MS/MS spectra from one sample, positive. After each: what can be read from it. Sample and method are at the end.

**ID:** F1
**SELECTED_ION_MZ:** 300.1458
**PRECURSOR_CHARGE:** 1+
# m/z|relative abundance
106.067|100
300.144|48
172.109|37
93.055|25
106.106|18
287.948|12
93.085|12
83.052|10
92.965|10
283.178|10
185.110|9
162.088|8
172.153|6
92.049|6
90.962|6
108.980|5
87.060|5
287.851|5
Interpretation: No confident match or formula. Observed at 577 s.

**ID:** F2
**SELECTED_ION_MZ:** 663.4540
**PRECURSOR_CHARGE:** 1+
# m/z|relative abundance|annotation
551.328|100|C34H48O4P+
607.391|96|C38H56O4P+
495.267|73|
663.449|22|C42H64O4P+ precursor
439.194|16|
546.098|6|
495.383|5|
384.756|5|
496.254|4|
57.067|4|
607.563|3|
609.817|3|
609.190|3|
551.683|3|
175.085|3|
Interpretation: [M+H]+ of C42H63O4P, probably Tris(2,4-di-tert-butylphenyl)phosphate, CC(C)(C)c1ccc(OP(=O)(Oc2ccc(C(C)(C)C)cc2C(C)(C)C)Oc2ccc(C(C)(C)C)cc2C(C)(C)C)c(C(C)(C)C)c1. Class: Organic phosphoric acids and derivatives. A better scan would help confirm this. (p = 0.87). Observed at 582 s.
Candidates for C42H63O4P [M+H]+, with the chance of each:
Tris(2,4-di-tert-butylphenyl)phosphate, CC(C)(C)c1ccc(OP(=O)(Oc2ccc(C(C)(C)C)cc2C(C)(C)C)Oc2ccc(C(C)(C)C)cc2C(C)(C)C)c(C(C)(C)C)c1 (0.87)
not listed (0.13)

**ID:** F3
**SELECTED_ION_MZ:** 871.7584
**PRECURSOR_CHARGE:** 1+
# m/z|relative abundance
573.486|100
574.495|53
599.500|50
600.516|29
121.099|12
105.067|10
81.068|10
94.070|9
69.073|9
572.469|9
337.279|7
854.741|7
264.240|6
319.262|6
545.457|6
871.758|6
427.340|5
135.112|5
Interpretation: Ion formula C55H100NO6+; adduct and structure open. Class: Glycerolipids. What was isolated is the M+1 isotope of that ion. (p = 0.97). Observed at 582 s.

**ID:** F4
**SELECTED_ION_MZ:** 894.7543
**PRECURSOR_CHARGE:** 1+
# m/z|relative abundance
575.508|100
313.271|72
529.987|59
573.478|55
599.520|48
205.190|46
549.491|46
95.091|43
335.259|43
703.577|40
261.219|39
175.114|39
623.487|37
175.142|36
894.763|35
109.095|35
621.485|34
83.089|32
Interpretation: Ion formula C57H100NO6+; adduct and structure open. Observed at 585 s.

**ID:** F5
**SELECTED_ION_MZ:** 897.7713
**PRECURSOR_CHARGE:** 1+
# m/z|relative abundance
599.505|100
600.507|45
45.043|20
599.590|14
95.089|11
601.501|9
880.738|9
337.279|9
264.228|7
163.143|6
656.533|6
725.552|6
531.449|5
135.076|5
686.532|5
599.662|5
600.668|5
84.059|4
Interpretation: Ion formula C57H102NO6+; adduct and structure open. What was isolated is the M+1 isotope of that ion. Observed at 585 s.

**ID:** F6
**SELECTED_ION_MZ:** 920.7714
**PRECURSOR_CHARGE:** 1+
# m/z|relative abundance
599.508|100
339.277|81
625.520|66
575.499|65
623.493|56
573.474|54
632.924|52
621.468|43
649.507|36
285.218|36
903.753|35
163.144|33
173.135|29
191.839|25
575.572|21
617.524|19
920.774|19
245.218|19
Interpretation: Ion formula C59H102NO6+; adduct and structure open. Observed at 586 s.

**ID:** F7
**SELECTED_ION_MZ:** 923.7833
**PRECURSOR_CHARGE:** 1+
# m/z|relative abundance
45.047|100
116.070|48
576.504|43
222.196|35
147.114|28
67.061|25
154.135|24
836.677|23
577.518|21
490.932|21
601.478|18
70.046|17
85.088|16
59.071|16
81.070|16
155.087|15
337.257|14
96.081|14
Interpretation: Unknown. Observed at 588 s.

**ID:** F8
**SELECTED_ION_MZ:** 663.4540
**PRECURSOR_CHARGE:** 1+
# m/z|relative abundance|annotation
551.327|100|C34H48O4P+
495.264|90|C30H40O4P+
607.398|57|
439.205|14|
209.129|7|C9H22O3P+
496.272|6|
552.332|5|
551.456|5|
495.375|4|
627.287|4|
607.566|4|
554.277|3|
Interpretation: [M+H]+ of C42H63O4P, probably Tris(2,4-di-tert-butylphenyl)phosphate, CC(C)(C)c1ccc(OP(=O)(Oc2ccc(C(C)(C)C)cc2C(C)(C)C)Oc2ccc(C(C)(C)C)cc2C(C)(C)C)c(C(C)(C)C)c1. Class: Organic phosphoric acids and derivatives. A better scan would help confirm this. (p = 0.87). Observed at 590 s.
Candidates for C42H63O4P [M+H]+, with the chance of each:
Tris(2,4-di-tert-butylphenyl)phosphate, CC(C)(C)c1ccc(OP(=O)(Oc2ccc(C(C)(C)C)cc2C(C)(C)C)Oc2ccc(C(C)(C)C)cc2C(C)(C)C)c(C(C)(C)C)c1 (0.87)
not listed (0.13)

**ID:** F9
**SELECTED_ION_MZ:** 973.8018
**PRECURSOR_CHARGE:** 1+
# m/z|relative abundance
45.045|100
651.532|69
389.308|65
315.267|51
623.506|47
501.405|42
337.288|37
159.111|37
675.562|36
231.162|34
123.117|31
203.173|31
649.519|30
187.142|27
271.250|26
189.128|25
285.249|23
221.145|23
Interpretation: Best ion formula, uncertain: C63H106NO6+. What was isolated is the M+1 isotope of that ion. Observed at 591 s.

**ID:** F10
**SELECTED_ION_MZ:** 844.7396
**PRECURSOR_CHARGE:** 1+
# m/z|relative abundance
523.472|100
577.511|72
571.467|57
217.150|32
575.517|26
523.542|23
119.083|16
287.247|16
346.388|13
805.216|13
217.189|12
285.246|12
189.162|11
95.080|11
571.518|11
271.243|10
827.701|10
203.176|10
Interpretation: Likely formula C53H94O6 ([M+NH4]+, ion C53H98NO6+). Observed at 597 s.

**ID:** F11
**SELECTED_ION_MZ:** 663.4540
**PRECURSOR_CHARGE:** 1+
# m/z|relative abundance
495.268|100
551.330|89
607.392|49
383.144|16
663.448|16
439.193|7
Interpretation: Ion formula C42H64O4P+; adduct and structure open. A better scan would help confirm this. Observed at 598 s.

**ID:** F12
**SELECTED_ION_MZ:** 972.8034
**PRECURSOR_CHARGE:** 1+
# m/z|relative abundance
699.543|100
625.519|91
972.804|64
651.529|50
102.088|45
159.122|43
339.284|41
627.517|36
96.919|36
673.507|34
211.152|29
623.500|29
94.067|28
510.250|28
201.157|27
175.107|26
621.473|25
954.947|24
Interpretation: Ion formula C63H106NO6+; adduct and structure open. Observed at 605 s.

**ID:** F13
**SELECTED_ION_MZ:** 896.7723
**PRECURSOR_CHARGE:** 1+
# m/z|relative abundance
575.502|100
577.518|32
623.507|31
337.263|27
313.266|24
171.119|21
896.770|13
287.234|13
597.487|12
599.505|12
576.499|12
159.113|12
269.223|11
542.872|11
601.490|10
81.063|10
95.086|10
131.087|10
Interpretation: Best ion formula, uncertain: C57H102NO6+. Observed at 607 s.

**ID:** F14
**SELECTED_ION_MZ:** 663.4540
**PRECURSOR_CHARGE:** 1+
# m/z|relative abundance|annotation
551.329|100|C34H48O4P+
495.263|84|C30H40O4P+
607.390|67|C38H56O4P+
439.198|27|
663.451|11|C42H64O4P+ precursor
383.136|8|
545.302|7|
495.412|6|
57.066|5|
552.331|5|
91.884|5|
327.074|5|
439.264|5|
552.988|5|
495.475|4|
Interpretation: [M+H]+ of C42H63O4P, probably Tris(2,4-di-tert-butylphenyl)phosphate, CC(C)(C)c1ccc(OP(=O)(Oc2ccc(C(C)(C)C)cc2C(C)(C)C)Oc2ccc(C(C)(C)C)cc2C(C)(C)C)c(C(C)(C)C)c1. Class: Organic phosphoric acids and derivatives. A better scan would help confirm this. (p = 0.87). Observed at 607 s.
Candidates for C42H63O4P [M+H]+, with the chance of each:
Tris(2,4-di-tert-butylphenyl)phosphate, CC(C)(C)c1ccc(OP(=O)(Oc2ccc(C(C)(C)C)cc2C(C)(C)C)Oc2ccc(C(C)(C)C)cc2C(C)(C)C)c(C(C)(C)C)c1 (0.87)
not listed (0.13)

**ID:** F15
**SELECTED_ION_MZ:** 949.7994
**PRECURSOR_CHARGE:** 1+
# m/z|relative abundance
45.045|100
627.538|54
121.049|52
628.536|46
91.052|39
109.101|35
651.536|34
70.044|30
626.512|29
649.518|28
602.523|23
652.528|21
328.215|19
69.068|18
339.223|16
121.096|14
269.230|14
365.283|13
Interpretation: Not annotated. Observed at 607 s.

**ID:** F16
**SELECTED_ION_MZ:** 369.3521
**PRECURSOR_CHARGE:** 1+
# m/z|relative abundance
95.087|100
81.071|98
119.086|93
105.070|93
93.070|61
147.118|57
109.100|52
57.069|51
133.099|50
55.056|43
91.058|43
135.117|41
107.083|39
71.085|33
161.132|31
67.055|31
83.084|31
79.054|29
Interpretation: Ion formula C27H45+; adduct and structure open. Observed at 610 s.

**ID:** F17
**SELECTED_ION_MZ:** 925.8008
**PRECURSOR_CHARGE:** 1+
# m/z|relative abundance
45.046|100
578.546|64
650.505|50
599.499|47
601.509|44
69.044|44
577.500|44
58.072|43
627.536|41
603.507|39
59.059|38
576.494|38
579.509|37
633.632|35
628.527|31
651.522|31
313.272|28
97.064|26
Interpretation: Best ion formula, uncertain: C59H106NO6+. What was isolated is the M+1 isotope of that ion. Observed at 612 s.

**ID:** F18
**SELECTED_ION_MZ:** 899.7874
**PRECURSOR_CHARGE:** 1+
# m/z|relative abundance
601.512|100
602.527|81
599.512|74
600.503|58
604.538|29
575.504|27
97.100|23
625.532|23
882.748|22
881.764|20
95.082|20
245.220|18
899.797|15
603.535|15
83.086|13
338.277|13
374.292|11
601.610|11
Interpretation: Best ion formula, uncertain: C57H104NO6+. What was isolated is the M+1 isotope of that ion. Observed at 616 s.

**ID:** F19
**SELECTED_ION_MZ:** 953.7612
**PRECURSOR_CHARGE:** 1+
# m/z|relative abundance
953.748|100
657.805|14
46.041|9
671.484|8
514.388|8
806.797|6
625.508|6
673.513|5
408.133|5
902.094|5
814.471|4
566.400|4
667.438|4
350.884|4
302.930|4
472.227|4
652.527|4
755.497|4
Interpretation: Best ion formula, uncertain: C61H102NaO6+. Another ion of the same compound would help confirm this. Observed at 617 s.

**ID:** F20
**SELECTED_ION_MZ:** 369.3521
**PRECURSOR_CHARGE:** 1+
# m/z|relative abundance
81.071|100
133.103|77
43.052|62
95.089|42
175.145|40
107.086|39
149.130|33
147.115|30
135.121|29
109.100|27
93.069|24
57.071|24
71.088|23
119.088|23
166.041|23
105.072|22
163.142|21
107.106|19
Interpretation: Ion formula C27H45+; adduct and structure open. Much of the strong signal is not assigned to this ion. Observed at 619 s.

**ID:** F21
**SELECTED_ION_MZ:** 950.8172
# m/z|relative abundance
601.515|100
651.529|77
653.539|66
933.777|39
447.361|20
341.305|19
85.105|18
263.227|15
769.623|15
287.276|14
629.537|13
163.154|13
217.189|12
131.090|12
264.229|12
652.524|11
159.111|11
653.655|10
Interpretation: Likely formula C61H104O6 ([M+NH4]+, ion C61H108NO6+). Observed at 624 s.

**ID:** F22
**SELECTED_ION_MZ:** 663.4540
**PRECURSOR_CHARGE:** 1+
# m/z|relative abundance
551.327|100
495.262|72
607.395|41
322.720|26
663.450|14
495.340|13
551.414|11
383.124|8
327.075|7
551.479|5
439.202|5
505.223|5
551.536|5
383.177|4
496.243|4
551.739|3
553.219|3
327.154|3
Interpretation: Ion formula C42H64O4P+; adduct and structure open. A better scan would help confirm this. Observed at 624 s.

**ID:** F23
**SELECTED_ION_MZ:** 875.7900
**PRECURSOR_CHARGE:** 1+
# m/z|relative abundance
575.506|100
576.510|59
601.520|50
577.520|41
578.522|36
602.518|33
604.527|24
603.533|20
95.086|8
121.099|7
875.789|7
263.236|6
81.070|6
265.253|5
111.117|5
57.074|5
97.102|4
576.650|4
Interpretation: Ion formula C55H104NO6+; adduct and structure open. What was isolated is the M+1 isotope of that ion. Observed at 629 s.

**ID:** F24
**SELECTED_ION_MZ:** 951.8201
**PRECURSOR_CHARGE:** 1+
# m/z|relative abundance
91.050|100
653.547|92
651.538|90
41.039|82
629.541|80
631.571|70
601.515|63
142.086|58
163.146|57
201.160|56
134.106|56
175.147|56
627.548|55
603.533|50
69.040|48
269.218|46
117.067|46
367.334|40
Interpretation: Ion formula C61H108NO6+; adduct and structure open. What was isolated is the M+1 isotope of that ion. Observed at 630 s.

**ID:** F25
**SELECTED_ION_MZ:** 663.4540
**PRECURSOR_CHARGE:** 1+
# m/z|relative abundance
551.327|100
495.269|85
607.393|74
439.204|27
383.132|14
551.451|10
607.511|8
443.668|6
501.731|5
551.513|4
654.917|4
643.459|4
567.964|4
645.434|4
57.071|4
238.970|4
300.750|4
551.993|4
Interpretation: Ion formula C42H64O4P+; adduct and structure open. A better scan would help confirm this. Observed at 633 s.

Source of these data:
Species: Rattus norvegicus
Treatment: whole grain + resistant starch
Group: pooled sample per diet group
Material: plasma
Method: lipidomics CSH MS/MS positive
Project: Metabolomics Workbench ST000343 - GNPS - Modification of metabolites by gut microbiota in response to diet
Tags: Metabolomics Workbench, ST000343, Case-Control (3 groups)
Repository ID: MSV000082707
